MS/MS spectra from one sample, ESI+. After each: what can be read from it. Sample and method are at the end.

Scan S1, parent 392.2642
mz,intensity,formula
57.0701,8,C4H9+
71.0856,15,C5H11+
72.0888,7,
72.9943,6,
88.1120,13,C5H14N+
97.0651,7,C6H9O+
99.0441,7,C5H7O2+
101.0595,9,C5H9O2+
149.0232,100,C8H5O3+
150.0264,45,
167.0348,17,
168.0374,10,
Interpretation: Best ion formula, uncertain: C19H38NO7+. Another ion of the same compound would help confirm this. Estimated probability 0.73. The spectrum may be mixed. Eluted at 380 s. Energy setting: 30.

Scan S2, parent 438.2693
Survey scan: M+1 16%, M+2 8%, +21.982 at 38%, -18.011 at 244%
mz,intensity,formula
59.0601,53,
133.0861,100,C6H13O3+
177.1120,47,C8H17O4+
239.1500,42,
Interpretation: Best ion formula, uncertain: C20H40NO9+. Another ion of the same compound would help confirm this. Estimated probability 0.77. Eluted at 381 s. Energy setting: 30.

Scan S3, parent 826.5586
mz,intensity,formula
104.1064,1,
124.9997,2,
184.0732,100,C5H15NO4P+
185.0773,4,
186.0782,1,
371.7997,1,
555.4013,2,
643.4836,2,
679.3979,1,
Interpretation: Best ion formula, uncertain: C45H81NO10P+. Estimated probability 0.73. The spectrum may be mixed. Eluted at 381 s. Energy setting: 30.
Chance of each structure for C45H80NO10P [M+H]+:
- CCCCCCCCCCCCCCCCC(=O)OCC(COP(=O)([O-])OCC[N+](C)(C)C)OC(=O)CCCC=CCC1C=CC(=O)C1C=CC(O)CCCCC: 0.13
- CCCCCCCCCCCCCCCCC(=O)OC(COC(=O)CCCC=CCC1C=CC(=O)C1C=CC(O)CCCCC)COP(=O)([O-])OCC[N+](C)(C)C: 0.07
- other: 0.80

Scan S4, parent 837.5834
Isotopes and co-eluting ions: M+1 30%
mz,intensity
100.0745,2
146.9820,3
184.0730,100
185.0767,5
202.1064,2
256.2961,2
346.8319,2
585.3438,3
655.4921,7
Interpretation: Best ion formula, uncertain: C47H83NO9P+. Eluted at 381 s. Energy setting: 30.

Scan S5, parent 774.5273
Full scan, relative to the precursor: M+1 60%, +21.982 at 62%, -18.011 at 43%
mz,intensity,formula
91.0543,6,C7H7+
109.1016,9,C8H13+
184.0731,100,C5H15NO4P+
185.0771,10,
214.2000,6,
266.0823,6,
293.2110,19,C18H29O3+
298.9298,5,
599.5032,10,C39H67O4+
633.5062,33,C39H69O6+
634.5045,6,C38H68NO6+
729.5512,6,
Interpretation: Best ion formula, uncertain: C41H77NO10P+. Another ion of the same compound would help confirm this. Estimated probability 0.59. Eluted at 381 s. Energy setting: 30.

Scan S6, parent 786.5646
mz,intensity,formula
86.0965,4,
91.0542,5,C7H7+
93.0697,4,
95.0855,3,
105.0699,3,
107.0857,2,
117.0699,3,
119.0855,4,C9H11+
121.1018,2,
125.0004,2,
131.0856,3,
159.1169,2,
161.1326,2,
170.0574,11,C4H13NO4P+
184.0731,100,C5H15NO4P+
185.0772,2,
293.2112,4,
333.2420,5,C21H33O3+
617.4550,11,
645.5125,6,
646.5067,2,
786.5605,4,C43H81NO9P+ (precursor)
Interpretation: Best ion formula, uncertain: C43H81NO9P+. The spectrum may be mixed. Eluted at 382 s. Energy setting: 30.

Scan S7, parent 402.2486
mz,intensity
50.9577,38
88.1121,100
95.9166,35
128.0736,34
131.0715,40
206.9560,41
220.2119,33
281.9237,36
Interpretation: Best ion formula, uncertain: C20H36NO7+. Another ion of the same compound would help confirm this. Some main peaks are unassigned, so the spectrum may be mixed. The spectrum may be mixed. Eluted at 382 s. Energy setting: 30.

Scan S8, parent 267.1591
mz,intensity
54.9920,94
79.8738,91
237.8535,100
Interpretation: Best ion formula, uncertain: C15H23O4+. A better scan would help confirm this. Some main peaks are unassigned, so the spectrum may be mixed. The spectrum may be mixed. Eluted at 382 s. Energy setting: 30.

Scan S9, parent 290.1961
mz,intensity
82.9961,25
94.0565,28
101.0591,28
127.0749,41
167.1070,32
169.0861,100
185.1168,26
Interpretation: Likely formula C14H24O5 ([M+NH4]+, ion C14H28NO5+). Some main peaks are unassigned, so the spectrum may be mixed. The spectrum may be mixed. Eluted at 382 s. Energy setting: 30.

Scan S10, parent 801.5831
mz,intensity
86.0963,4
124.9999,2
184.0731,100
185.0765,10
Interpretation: Likely the lipid PC 36:3;O (C44H82NO9P, [M+H]+). The selected precursor is its M+1 isotope peak. Estimated probability 0.81. The spectrum may be mixed. Eluted at 382 s. Energy setting: 30.

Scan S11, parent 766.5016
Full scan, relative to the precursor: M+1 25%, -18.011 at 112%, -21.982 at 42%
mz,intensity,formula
81.0702,15,C6H9+
102.0299,11,
115.0222,12,
143.0858,12,C11H11+
184.0734,100,C5H15NO4P+
185.0765,15,
218.0517,12,
327.2902,24,
434.4388,11,
594.4449,13,
625.4802,58,C40H65O5+
626.4969,17,
Interpretation: Best ion formula, uncertain: C42H73NO9P+. Estimated probability 0.75. Eluted at 382 s. Energy setting: 30.

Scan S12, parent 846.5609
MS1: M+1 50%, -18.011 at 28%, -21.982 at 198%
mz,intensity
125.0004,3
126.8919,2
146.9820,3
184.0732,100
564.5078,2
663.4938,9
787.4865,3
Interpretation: Best ion formula, uncertain: C46H82NNaO9P+. Another ion of the same compound would help confirm this. Estimated probability 0.90. Eluted at 382 s. Energy setting: 30.

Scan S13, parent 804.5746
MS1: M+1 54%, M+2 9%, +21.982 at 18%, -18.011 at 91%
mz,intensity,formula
86.0965,4,
89.0599,2,
104.1063,2,
125.0000,1,
156.1107,1,
184.0732,100,C5H15NO4P+
185.0764,7,
186.0789,1,
213.1151,1,
220.7432,1,
232.8670,1,
568.3197,1,
716.4778,1,
Interpretation: Best ion formula, uncertain: C43H83NO10P+. Estimated probability 0.63. Eluted at 383 s. Energy setting: 30.

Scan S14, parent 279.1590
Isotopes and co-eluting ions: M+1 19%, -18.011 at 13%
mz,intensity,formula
80.0268,8,
149.0233,100,C8H5O3+
228.0808,9,
Interpretation: Likely formula C16H22O4 ([M+H]+, ion C16H23O4+). Estimated probability 0.76. Eluted at 383 s. Energy setting: 30.
Chance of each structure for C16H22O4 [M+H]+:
- Dibutyl phthalate, CCCCOC(=O)c1ccccc1C(=O)OCCCC: 0.34
- Octyl hydrogen phthalate, CCCCCCCCOC(=O)c1ccccc1C(=O)O: 0.04
- Diisobutyl phthalate, CC(C)COC(=O)c1ccccc1C(=O)OCC(C)C: 0.04
- other: 0.58

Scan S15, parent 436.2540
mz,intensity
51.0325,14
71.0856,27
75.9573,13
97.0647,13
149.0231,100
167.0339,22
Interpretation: Fragments with one fitting formula: 97.0647 C6H9O+, 71.0856 C5H11+. Formula: undetermined. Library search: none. The spectrum may be mixed. Eluted at 383 s. Energy setting: 30.

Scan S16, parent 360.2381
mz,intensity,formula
88.1122,100,C5H14N+
95.0880,50,
97.0650,56,C6H9O+
121.0162,49,
Interpretation: Best ion formula, uncertain: C18H34NO6+. A better scan would help confirm this. Estimated probability 0.88. The spectrum may be mixed. Eluted at 383 s. Energy setting: 30.

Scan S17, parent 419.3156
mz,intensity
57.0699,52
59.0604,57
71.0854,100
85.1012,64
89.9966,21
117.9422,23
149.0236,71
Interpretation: Fragments with one fitting formula: 85.1012 C6H13+, 71.0854 C5H11+, 59.0604 C2H7N2+, 57.0699 C4H9+. Formula: undetermined. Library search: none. The spectrum may be mixed. Eluted at 383 s. Energy setting: 30.

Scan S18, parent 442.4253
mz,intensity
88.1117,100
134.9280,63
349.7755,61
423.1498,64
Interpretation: Best ion formula, uncertain: C27H56NO3+. Some main peaks are unassigned, so the spectrum may be mixed. The spectrum may be mixed. Eluted at 383 s. Energy setting: 30.

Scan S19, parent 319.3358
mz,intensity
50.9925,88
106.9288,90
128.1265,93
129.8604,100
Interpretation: Composition C23H43+; not identified further. A better scan would help confirm this. Some main peaks are unassigned, so the spectrum may be mixed. The spectrum may be mixed. Eluted at 384 s. Energy setting: 30.

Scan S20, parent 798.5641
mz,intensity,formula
86.0963,14,C5H12N+
93.0697,1,
95.0859,1,
104.1067,1,
105.0700,1,
146.9815,38,
184.0732,100,C5H15NO4P+
185.0768,3,
309.2417,2,
333.2409,1,
461.2068,1,
593.4535,6,C32H66O7P+
594.4600,2,
615.3052,2,
615.4372,54,C34H64O7P+
616.4384,8,
657.5031,1,
739.4307,13,
740.4361,2,
Interpretation: A weak lead: PC 36:4;O, C44H80NO9P, [M+H]+. Estimated probability 0.64. The spectrum may be mixed. Eluted at 384 s. Energy setting: 30.

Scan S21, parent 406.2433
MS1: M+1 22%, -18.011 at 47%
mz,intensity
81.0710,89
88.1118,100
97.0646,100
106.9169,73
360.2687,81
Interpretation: Best ion formula, uncertain: C19H36NO8+. Eluted at 384 s. Energy setting: 30.

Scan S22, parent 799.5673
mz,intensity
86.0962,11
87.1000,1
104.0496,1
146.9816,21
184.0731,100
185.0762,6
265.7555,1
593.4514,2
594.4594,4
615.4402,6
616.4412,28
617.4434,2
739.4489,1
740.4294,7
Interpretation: Likely the lipid PC 36:4;O (C44H80NO9P, [M+H]+). The selected precursor is its M+1 isotope peak. Estimated probability 0.88. The spectrum may be mixed. Eluted at 385 s. Energy setting: 30.

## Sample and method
Sample origin: Caenorhabditis elegans
Acquired on: Thermo Orbitrap ID-X Tribrid
Time: day 1 adult
Medium: NGM plates with OP50, 51 mM NaCl
Genotype: wild type
Method: positive mode lipidomics, C18
Material: whole worms (day 1 adults)
Sample: sample source: C.Elegans tissue
Study: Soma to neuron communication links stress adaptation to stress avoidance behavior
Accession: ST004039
